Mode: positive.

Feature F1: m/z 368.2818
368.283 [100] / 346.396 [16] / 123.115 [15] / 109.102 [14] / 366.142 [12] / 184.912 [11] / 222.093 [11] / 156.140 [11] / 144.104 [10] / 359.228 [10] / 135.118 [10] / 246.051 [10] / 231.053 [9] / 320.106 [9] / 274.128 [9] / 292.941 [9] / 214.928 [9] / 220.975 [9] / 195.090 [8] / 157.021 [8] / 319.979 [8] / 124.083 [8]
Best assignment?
Best ion formula, uncertain: C21H38NO4+. This scan alone may not settle the call. It comes off at 4.9 min.

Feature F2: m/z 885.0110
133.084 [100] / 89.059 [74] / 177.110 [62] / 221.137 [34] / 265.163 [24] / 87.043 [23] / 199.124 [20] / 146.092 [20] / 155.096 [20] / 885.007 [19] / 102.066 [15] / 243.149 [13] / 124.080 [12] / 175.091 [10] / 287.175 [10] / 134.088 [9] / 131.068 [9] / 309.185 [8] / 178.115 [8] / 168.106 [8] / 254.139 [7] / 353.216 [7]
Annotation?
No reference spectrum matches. No formula scored well. Low-mass fragments fit 89.059 C4H9O2+, 87.043 C4H7O2+. Often a marker: 89.059 (polyethylene glycol unit); isomers are possible. It comes off at 4.3 min.

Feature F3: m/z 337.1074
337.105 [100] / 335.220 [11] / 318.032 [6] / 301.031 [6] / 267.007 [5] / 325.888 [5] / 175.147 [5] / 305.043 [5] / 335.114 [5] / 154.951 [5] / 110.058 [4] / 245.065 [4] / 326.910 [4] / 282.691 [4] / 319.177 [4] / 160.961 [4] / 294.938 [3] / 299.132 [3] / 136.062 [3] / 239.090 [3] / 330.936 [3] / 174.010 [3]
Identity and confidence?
Best ion formula, uncertain: C18H18NaO5+. Another ion of the same compound would help confirm this. It comes off at 4.5 min.

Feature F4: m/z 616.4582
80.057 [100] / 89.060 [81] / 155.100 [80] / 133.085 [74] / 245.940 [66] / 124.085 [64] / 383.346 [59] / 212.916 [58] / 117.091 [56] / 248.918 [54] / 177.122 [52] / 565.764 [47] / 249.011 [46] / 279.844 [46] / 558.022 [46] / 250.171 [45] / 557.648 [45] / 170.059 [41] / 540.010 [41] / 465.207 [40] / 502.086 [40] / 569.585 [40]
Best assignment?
Best ion formula, uncertain: C30H66NO11+. This scan alone may not settle the call. Some main peaks are unassigned, so the spectrum may be mixed. It comes off at 4.9 min.

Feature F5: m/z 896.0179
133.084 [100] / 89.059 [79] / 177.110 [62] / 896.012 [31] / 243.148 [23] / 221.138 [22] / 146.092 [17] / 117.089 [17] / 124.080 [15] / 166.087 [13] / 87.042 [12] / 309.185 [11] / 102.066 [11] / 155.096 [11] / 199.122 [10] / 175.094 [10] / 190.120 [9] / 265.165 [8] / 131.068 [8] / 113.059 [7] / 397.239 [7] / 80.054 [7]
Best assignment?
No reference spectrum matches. No formula scored well. Low-mass fragments fit 146.092 C5H12N3O2+, 89.059 C4H9O2+. Often a marker: 89.059 (polyethylene glycol unit); isomers are possible. It comes off at 4.3 min.

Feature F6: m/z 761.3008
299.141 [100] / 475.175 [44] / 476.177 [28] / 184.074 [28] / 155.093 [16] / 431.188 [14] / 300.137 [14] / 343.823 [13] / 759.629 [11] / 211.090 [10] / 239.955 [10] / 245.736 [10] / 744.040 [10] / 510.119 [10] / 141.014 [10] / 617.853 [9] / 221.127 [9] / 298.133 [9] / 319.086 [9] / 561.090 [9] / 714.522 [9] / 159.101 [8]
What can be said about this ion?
Best ion formula, uncertain: C39H45N4O12+. This scan alone may not settle the call. It comes off at 5.0 min.
Fragment ions: m/z 155.093 C6H11N4O+ | m/z 159.101 C8H15O3+ | m/z 298.133 C20H16N3+ | m/z 476.177 C20H30NO12+ | m/z 510.119 C29H20NO8+ | m/z 561.090 C26H17N4O11+
Ranked candidates for C39H44N4O12 [M+H]+: Bilirubin glucuronide, C=CC1=C(C)C(=Cc2[nH]c(Cc3[nH]c(C=C4NC(=O)C(C)=C4C=C)c(C)c3CCC(=O)O)c(CCC(=O)OC3OC(C(=O)O)C(O)C(O)C3O)c2C)NC1=O 14% | mono(glucosyluronic acid)bilirubin, C=CC1=C(C)C(=Cc2[nH]c(Cc3[nH]c(C=C4NC(=O)C(C)=C4C=C)c(C)c3CCC(=O)OC3OC(C(=O)O)C(O)C(O)C3O)c(CCC(=O)O)c2C)NC1=O 8% | C=CC1=C(C)C(=CC2=NC(Cc3[nH]c(C=C4NC(=O)C(C)=C4C=C)c(C)c3CCC(=O)OC3OC(C(=O)O)C(O)C(O)C3O)C(CCC(=O)O)=C2C)NC1=O 5% | C=CC1=C(C)C(=Cc2[nH]c(Cc3[nH]c(C=C4NC(=O)C(C)=C4C=C)c(C)c3CCC(=O)O)c(CCC(=O)OC3C(O)OC(C(=O)O)C(O)C3O)c2C)NC1=O 3% | none of these 70%

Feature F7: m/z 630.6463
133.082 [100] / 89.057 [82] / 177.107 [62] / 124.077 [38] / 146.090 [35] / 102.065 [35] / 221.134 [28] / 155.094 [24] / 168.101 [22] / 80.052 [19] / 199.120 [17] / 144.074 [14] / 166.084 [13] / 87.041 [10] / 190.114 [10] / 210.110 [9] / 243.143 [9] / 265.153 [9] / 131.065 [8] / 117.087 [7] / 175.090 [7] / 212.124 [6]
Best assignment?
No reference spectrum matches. No formula scored well. Low-mass fragments fit 124.077 C7H10NO+, 102.065 C3H8N3O+. It comes off at 4.4 min.

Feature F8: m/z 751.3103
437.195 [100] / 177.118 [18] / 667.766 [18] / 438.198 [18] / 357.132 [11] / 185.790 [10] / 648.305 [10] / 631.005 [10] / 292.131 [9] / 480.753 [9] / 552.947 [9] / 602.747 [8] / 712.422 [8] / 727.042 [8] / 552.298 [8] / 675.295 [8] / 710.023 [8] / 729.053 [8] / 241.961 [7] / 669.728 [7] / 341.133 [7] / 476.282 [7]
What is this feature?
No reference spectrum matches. Tentative formulas, best first: C40H51N2O8S2+ (score 0.18, explains 52%). It comes off at 5.1 min.

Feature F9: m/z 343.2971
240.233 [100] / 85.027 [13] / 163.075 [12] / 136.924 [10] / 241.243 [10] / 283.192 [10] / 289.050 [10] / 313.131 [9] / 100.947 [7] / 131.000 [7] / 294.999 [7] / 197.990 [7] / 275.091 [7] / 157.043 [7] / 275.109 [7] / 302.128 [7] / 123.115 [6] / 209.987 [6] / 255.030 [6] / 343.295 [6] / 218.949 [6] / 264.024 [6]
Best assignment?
Best ion formula, uncertain: C19H39N2O3+. Likely class: Carboxylic acids and derivatives. It comes off at 4.6 min.
Fragment ions: m/z 85.027 C4H5O2+ | m/z 163.075 C10H11O2+ (C9H28N2O lost) | m/z 240.233 C15H30NO+ (C4H9NO2 lost) | m/z 343.295 C19H39N2O3+ precursor

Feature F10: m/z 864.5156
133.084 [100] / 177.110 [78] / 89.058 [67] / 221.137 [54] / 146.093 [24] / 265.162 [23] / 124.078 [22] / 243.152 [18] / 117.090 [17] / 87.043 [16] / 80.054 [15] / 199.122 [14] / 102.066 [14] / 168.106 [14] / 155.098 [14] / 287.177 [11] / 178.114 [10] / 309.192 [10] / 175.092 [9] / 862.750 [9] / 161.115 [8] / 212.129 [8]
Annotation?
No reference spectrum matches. No formula scored well. Low-mass fragments fit 89.058 C4H9O2+. Often a marker: 89.058 (polyethylene glycol unit); isomers are possible. It comes off at 4.3 min.

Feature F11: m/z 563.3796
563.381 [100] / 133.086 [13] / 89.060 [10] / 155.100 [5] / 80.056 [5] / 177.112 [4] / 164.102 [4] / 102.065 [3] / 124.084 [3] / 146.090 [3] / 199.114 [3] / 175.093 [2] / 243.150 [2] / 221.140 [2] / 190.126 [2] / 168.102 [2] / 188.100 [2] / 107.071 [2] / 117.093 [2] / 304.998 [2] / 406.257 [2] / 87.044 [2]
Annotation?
Composition C27H56NaO10+; not identified further. Another ion of the same compound would help confirm this. It comes off at 4.6 min.

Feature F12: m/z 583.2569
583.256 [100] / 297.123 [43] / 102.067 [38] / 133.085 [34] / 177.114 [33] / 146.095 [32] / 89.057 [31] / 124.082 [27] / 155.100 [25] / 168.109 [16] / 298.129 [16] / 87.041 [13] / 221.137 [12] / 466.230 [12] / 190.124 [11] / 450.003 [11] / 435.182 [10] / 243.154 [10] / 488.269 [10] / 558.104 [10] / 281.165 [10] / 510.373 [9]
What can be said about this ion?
Best ion formula, uncertain: C33H35N4O6+. This scan alone may not settle the call. It comes off at 4.6 min.
Fragment ions: m/z 102.067 C3H8N3O+ | m/z 190.124 C12H16NO+ | m/z 281.165 C18H21N2O+ | m/z 297.123 C17H17N2O3+ | m/z 298.129 C14H20NO6+ | m/z 583.256 C33H35N4O6+ precursor

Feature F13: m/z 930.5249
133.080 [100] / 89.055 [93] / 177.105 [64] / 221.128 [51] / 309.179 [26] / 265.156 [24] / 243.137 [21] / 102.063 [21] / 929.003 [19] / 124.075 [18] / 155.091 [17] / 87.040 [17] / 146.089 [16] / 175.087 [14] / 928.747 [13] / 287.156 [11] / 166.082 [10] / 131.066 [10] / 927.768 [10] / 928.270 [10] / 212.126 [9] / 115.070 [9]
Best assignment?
Best ion formula, uncertain: C48H77NNaO15+. Another ion of the same compound would help confirm this. Some main peaks are unassigned, so the spectrum may be mixed. It comes off at 4.3 min.

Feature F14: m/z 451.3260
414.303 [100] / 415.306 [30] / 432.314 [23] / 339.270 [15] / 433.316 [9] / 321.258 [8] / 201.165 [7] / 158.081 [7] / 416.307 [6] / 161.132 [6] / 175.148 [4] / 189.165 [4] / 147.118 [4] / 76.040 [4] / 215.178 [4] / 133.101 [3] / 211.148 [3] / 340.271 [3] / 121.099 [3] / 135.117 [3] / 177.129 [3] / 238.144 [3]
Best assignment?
[M+H]+ of C26H43NO5: Glycoursodeoxycholic acid, CC(CCC(=O)NCC(=O)O)C1CCC2C3C(O)CC4CC(O)CCC4(C)C3CCC12C, or an isomer much like it. Likely class: Steroids and steroid derivatives. What was isolated is the M+1 isotope of that ion. It comes off at 4.7 min.

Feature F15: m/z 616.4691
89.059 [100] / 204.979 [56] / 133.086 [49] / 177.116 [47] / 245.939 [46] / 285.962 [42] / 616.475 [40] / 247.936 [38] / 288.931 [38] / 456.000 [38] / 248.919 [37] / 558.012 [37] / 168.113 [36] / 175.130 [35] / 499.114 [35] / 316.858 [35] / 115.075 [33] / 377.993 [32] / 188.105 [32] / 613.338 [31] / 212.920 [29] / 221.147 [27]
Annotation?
Best ion formula, uncertain: C30H66NO11+. This scan alone may not settle the call. Some main peaks are unassigned, so the spectrum may be mixed. It comes off at 4.9 min.

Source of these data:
Organism or sample type: Homo sapiens
Instrument: impact
Extract: ethanol-water (9:1)
Method: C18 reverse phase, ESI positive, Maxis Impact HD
Clinical group: healthy
Material: feces
Time: day 0
Data set: Malawi Legume Study
Keywords: Stool, metabolomics
Repository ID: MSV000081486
